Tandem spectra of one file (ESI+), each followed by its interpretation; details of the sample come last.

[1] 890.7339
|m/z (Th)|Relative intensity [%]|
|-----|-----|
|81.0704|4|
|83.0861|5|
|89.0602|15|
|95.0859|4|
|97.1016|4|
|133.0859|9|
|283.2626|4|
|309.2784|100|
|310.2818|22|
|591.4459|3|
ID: Fragments with one fitting formula: 89.0602 C4H9O2+. Formula: undetermined. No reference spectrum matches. Observed at 6.6 min.

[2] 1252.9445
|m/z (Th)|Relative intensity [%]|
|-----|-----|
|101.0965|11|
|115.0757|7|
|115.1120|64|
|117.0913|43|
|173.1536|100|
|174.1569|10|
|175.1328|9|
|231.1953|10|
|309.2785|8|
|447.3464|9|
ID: Fragments with one fitting formula: 173.1536 C10H21O2+, 117.0913 C6H13O2+, 115.1120 C7H15O+, 115.0757 C6H11O2+, 101.0965 C6H13O+. Formula: undetermined. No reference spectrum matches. Observed at 6.7 min.

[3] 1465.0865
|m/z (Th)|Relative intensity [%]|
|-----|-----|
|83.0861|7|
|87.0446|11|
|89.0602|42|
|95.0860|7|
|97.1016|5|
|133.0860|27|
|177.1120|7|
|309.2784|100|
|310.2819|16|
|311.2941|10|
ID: Fragments with one fitting formula: 97.1016 C7H13+, 95.0860 C7H11+, 89.0602 C4H9O2+, 87.0446 C4H7O2+, 83.0861 C6H11+. Commonly read as 89.0602 (polyethylene glycol unit), though other structures fit. Formula: undetermined. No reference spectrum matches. Observed at 6.8 min.

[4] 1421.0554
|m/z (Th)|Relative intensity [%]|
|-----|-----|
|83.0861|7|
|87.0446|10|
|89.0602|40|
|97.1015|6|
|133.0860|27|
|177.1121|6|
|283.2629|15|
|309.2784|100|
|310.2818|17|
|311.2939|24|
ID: Fragments with one fitting formula: 97.1015 C7H13+, 89.0602 C4H9O2+, 87.0446 C4H7O2+, 83.0861 C6H11+. Commonly read as 89.0602 (polyethylene glycol unit), though other structures fit. Formula: undetermined. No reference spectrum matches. Observed at 6.8 min.

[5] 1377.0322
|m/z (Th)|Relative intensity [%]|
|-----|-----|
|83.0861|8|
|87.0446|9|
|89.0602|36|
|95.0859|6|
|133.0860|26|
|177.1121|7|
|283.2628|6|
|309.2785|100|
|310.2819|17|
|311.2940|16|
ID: Fragments with one fitting formula: 95.0859 C7H11+, 89.0602 C4H9O2+, 87.0446 C4H7O2+, 83.0861 C6H11+. Commonly read as 89.0602 (polyethylene glycol unit), though other structures fit. Formula: undetermined. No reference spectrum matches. Observed at 7.0 min.

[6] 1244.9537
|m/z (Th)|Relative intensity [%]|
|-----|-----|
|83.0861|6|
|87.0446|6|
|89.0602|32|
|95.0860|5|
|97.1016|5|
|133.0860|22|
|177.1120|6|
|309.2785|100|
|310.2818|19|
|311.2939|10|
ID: Fragments with one fitting formula: 97.1016 C7H13+, 95.0860 C7H11+, 89.0602 C4H9O2+, 87.0446 C4H7O2+, 83.0861 C6H11+. Commonly read as 89.0602 (polyethylene glycol unit), though other structures fit. Formula: undetermined. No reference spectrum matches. Observed at 7.1 min.

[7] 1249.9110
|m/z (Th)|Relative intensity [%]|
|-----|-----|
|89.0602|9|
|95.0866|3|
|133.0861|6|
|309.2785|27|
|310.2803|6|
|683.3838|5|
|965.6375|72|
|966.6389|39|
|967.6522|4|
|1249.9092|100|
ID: Fragments with one fitting formula: 89.0602 C4H9O2+. Formula: undetermined. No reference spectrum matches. Observed at 7.1 min.

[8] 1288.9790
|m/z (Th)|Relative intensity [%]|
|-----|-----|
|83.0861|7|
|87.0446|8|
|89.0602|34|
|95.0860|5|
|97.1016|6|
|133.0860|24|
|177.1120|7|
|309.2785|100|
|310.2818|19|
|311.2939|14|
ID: Fragments with one fitting formula: 97.1016 C7H13+, 95.0860 C7H11+, 89.0602 C4H9O2+, 87.0446 C4H7O2+, 83.0861 C6H11+. Commonly read as 89.0602 (polyethylene glycol unit), though other structures fit. Formula: undetermined. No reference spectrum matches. Observed at 7.1 min.

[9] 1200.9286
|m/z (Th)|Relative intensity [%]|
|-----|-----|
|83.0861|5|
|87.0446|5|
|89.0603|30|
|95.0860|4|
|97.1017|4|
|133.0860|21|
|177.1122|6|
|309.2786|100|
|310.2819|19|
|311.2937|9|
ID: Fragments with one fitting formula: 89.0603 C4H9O2+, 83.0861 C6H11+. Commonly read as 89.0603 (polyethylene glycol unit), though other structures fit. Formula: undetermined. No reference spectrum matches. Observed at 7.1 min.

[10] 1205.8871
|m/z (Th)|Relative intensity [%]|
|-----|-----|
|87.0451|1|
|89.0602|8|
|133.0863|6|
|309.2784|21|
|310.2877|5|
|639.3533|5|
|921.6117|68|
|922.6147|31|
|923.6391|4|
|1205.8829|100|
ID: Fragments with one fitting formula: 89.0602 C4H9O2+. Formula: undetermined. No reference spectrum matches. Observed at 7.1 min.

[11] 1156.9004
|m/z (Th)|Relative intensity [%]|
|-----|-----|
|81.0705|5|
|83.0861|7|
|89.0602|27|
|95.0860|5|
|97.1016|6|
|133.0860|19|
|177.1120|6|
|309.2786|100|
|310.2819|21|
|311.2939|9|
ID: Fragments with one fitting formula: 97.1016 C7H13+, 95.0860 C7H11+, 89.0602 C4H9O2+, 83.0861 C6H11+. Commonly read as 89.0602 (polyethylene glycol unit), though other structures fit. Formula: undetermined. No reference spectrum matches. Observed at 7.2 min.

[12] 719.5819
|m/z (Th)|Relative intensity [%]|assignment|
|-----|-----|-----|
|87.0446|5|C4H7O2+|
|89.0602|7||
|115.0757|4|C6H11O2+|
|117.0913|7|C6H13O2+|
|133.0861|3||
|175.1355|4||
|233.1784|3||
|309.2786|12|C20H37O2+|
|310.2827|3||
|719.5795|100|C44H79O7+ precursor|
ID: Tentative composition C44H79O7+. Confidence 0.61. Observed at 7.4 min.

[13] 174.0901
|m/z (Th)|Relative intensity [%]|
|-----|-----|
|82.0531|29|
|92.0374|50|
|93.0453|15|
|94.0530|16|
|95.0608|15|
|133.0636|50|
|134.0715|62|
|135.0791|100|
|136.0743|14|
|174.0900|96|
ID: Fragments with one fitting formula: 134.0715 C7H8N3+. Formula: undetermined. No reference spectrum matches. Observed at 7.6 min.

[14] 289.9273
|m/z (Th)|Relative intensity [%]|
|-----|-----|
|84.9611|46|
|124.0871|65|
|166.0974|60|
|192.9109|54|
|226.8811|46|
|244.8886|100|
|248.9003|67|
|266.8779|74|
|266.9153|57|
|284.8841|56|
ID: Reads as inorganic or metal-containing ion. Confidence 0.80. Observed at 7.9 min.

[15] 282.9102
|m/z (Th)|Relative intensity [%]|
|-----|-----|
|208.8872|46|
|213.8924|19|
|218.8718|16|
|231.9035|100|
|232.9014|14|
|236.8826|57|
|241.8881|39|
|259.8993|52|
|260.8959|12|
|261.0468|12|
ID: Reads as inorganic or metal-containing ion. Confidence 0.80. Observed at 7.9 min.

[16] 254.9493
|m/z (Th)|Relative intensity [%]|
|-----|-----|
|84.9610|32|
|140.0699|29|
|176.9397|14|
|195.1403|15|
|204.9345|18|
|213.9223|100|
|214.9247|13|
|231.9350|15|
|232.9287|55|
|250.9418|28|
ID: Reads as inorganic or metal-containing ion. Confidence 0.80. Observed at 8.2 min.

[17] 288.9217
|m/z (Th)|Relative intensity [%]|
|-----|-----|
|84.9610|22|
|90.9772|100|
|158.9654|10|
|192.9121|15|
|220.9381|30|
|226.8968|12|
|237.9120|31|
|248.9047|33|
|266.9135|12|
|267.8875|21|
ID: Reads as inorganic or metal-containing ion. Confidence 0.80. Observed at 8.2 min.

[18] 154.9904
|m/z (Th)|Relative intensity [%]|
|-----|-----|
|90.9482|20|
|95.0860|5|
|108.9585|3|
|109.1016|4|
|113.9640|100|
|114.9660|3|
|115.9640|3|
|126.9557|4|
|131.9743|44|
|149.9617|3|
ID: Reads as inorganic or metal-containing ion. Confidence 0.80. Observed at 8.3 min.

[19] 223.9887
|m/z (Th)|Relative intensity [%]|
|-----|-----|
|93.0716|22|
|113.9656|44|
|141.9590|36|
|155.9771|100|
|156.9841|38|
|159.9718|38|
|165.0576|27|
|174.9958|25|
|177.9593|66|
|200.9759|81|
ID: Reads as inorganic or metal-containing ion. Confidence 0.80. Observed at 8.3 min.

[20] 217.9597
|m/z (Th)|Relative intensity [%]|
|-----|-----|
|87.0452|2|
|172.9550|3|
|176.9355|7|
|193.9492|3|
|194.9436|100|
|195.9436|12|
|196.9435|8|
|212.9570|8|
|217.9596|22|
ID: Reads as inorganic or metal-containing ion. Confidence 0.80. Observed at 8.4 min.

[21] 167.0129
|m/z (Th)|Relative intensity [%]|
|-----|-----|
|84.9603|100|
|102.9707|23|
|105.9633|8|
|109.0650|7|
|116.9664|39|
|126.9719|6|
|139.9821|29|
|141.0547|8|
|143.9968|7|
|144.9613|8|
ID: Reads as inorganic or metal-containing ion. Confidence 0.80. Observed at 8.4 min.

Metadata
Species named by the depositors: Homo sapiens
Mass spectrometer: Q Exactive
Preparation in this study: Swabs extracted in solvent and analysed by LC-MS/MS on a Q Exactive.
Sample: area: passenger; material: car surface swab
Data set: MS Group 3 through 3
Repository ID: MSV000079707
